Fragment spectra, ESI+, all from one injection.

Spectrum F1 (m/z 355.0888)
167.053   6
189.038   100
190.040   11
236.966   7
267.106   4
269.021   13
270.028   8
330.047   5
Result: Ranked ion formulas (unconfirmed): C14H19N4O3S2+, score 0.10. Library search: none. RT = 0.7 min

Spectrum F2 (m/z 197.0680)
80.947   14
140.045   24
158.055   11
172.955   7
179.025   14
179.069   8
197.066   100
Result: Ion formula C7H9N4O3+; adduct and structure open. This scan alone may not settle the call. RT = 1.6 min

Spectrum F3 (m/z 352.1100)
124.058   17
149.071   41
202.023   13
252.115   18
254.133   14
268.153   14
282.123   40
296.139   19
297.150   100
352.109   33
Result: Ion formula C17H19N3NaO2S+; adduct and structure open. This ion alone may not settle the call. RT = 2.9 min

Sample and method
Species: Homo sapiens
Instrument: maXis
Sample: run type: standard
Data set: DrugMetabolism
Accession: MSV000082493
